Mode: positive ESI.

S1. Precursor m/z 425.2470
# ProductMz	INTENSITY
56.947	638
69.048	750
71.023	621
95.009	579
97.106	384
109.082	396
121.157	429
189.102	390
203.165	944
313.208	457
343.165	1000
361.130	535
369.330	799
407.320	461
No confident formula. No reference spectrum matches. It comes off at 20.5 min.

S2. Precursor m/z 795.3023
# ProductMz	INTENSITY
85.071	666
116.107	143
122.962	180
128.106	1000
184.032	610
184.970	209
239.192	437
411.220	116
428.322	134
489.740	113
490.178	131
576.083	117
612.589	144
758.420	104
No confident formula. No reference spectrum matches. It comes off at 20.4 min.

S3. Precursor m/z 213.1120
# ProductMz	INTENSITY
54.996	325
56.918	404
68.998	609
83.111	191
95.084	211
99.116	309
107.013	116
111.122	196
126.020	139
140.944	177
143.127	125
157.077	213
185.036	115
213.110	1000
No confident formula. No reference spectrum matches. It comes off at 20.0 min.

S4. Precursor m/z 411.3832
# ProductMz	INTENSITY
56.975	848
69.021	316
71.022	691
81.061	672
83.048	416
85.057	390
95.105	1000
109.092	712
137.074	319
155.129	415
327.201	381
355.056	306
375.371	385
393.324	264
No confident formula. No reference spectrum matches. It comes off at 20.1 min.

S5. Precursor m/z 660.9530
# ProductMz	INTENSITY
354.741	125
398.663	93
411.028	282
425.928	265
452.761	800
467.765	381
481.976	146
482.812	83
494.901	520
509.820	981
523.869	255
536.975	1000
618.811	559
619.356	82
Reads as inorganic or metal-containing ion. It comes off at 20.2 min.

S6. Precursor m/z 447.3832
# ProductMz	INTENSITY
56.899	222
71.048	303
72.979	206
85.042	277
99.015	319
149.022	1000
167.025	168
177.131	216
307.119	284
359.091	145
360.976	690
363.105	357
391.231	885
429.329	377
Ion formula probably C29H51O3+. Some main peaks are unassigned, so the spectrum may be mixed. It comes off at 20.4 min.

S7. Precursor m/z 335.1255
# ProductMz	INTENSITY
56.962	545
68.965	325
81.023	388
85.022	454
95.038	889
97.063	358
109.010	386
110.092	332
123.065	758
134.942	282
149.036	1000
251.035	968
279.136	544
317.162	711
No confident formula. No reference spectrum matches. It comes off at 20.3 min.

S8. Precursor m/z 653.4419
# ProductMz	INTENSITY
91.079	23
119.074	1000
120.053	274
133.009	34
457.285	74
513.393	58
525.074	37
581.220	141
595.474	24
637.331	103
Ion formula probably C40H61O7+. Another ion of the same compound would help confirm this. Some main peaks are unassigned, so the spectrum may be mixed. It comes off at 20.4 min.

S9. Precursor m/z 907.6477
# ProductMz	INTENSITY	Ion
123.056	116
158.987	117
358.863	113
368.253	119
383.147	212	C22H23O6+
406.713	147
407.289	192
465.299	801	C30H41O4+
466.280	941
467.386	1000
468.316	156
585.558	133
602.766	176
648.491	215
Ion formula probably C50H92NaO12+. Another ion of the same compound would help confirm this. It comes off at 20.4 min.

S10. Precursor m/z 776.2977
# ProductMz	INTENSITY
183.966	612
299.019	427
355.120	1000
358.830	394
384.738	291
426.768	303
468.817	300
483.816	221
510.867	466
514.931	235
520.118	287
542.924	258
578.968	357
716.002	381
Ion formula probably C34H50NO19+. Some main peaks are unassigned, so the spectrum may be mixed. It comes off at 20.2 min.

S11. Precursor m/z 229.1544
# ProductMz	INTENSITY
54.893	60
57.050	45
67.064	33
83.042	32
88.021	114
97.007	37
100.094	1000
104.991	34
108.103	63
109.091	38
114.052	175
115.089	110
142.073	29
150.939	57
Ion formula probably C11H21N2O3+. A better scan would help confirm this. Some main peaks are unassigned, so the spectrum may be mixed. It comes off at 20.1 min.

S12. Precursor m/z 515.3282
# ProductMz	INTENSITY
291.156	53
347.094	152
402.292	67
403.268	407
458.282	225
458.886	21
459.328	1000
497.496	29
Ion formula probably C31H48O4P+. A better scan would help confirm this. Some main peaks are unassigned, so the spectrum may be mixed. It comes off at 20.5 min.

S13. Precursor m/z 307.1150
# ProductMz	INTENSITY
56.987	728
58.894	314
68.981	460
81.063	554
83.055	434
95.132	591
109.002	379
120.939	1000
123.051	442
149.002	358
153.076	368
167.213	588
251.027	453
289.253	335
No confident formula. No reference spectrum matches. It comes off at 20.0 min.

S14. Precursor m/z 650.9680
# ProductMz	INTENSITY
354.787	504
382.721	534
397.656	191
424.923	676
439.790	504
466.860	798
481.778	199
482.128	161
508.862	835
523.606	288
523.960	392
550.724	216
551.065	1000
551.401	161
Reads as inorganic or metal-containing ion. It comes off at 20.1 min.

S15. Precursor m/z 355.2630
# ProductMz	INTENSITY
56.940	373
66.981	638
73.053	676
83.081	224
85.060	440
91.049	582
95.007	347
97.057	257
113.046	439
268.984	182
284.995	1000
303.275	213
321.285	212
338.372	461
No confident formula. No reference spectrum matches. It comes off at 20.4 min.

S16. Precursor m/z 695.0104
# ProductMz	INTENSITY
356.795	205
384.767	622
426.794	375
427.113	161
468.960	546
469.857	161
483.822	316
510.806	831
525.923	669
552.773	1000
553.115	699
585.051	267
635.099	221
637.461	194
Reads as inorganic or metal-containing ion. It comes off at 20.1 min.

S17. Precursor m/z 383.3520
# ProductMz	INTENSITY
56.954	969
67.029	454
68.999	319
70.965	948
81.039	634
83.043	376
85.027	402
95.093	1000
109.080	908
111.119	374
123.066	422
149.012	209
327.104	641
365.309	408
No confident formula. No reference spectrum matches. It comes off at 20.2 min.

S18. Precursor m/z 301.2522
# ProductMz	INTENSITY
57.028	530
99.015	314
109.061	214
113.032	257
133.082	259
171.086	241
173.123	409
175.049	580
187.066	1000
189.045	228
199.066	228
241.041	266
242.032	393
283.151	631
No confident formula. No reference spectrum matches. It comes off at 20.1 min.

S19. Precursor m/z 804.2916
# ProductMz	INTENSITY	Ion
70.058	90
70.956	91
80.950	80
83.032	67
95.004	98
112.061	124
114.073	106
184.059	1000	C8H10NO4+
265.201	79	C13H29O5+
266.286	74
282.328	86
308.062	75
489.876	66
621.516	85
Ion formula probably C35H50NO20+. It comes off at 20.1 min.

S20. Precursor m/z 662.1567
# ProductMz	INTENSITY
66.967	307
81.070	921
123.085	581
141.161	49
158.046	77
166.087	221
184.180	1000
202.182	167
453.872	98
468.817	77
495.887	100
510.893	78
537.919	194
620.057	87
No confident formula. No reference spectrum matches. It comes off at 20.4 min.

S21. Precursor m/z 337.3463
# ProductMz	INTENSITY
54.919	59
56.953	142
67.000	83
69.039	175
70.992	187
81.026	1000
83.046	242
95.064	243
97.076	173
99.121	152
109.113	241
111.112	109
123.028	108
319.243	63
The ion is C23H45O+. A better scan would help confirm this. Some main peaks are unassigned, so the spectrum may be mixed. It comes off at 20.1 min.

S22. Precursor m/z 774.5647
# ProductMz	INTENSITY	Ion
86.035	75
146.924	39
184.133	1000	C10H18NO2+
185.107	139
384.733	31
468.775	20
510.953	39
570.531	23
592.565	64	C38H74NO3+
716.530	32
Likely the lipid PS 36:0 (C42H82NO10P, [M+H-H2O]+). It comes off at 20.5 min.

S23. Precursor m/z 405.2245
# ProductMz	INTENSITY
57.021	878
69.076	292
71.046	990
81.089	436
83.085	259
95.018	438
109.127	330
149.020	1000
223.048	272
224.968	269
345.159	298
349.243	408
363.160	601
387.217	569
Ion formula probably C21H34NaO6+. It comes off at 20.5 min.

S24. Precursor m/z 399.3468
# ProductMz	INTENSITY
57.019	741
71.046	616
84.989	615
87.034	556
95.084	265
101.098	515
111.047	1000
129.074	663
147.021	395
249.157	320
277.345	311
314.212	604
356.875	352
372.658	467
Ion formula probably C24H47O4+. Some main peaks are unassigned, so the spectrum may be mixed. It comes off at 20.2 min.

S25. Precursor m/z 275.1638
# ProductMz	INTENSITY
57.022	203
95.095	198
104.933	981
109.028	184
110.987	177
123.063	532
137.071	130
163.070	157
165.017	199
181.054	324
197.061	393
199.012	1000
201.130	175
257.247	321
No confident formula. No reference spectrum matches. It comes off at 20.1 min.

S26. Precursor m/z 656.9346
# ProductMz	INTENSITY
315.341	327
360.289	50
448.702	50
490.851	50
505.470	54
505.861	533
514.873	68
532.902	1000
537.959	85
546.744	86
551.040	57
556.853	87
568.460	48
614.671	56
Reads as inorganic or metal-containing ion. It comes off at 20.5 min.

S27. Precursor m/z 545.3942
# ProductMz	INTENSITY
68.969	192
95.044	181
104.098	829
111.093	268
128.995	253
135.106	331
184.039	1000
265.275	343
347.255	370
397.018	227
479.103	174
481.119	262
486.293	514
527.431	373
No confident formula. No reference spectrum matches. It comes off at 20.5 min.

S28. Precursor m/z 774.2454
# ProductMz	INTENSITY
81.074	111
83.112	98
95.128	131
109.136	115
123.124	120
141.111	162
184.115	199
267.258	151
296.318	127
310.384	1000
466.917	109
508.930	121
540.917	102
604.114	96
Ion formula probably C33H44NO20+. Some main peaks are unassigned, so the spectrum may be mixed. It comes off at 20.1 min.

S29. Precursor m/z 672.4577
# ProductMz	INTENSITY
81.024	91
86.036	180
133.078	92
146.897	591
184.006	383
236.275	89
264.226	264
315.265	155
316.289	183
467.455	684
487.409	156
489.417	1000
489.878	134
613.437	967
A weak lead: PE 29:0, C34H68NO8P, [M+Na]+. It comes off at 20.5 min.

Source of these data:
Organism: Homo sapiens
MS platform: Orbitrap Eclipse
Run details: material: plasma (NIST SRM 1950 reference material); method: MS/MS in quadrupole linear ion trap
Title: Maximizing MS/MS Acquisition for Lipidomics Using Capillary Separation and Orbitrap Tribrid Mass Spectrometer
Keywords: lipidomics, nanoLC, tribrid instrument
Repository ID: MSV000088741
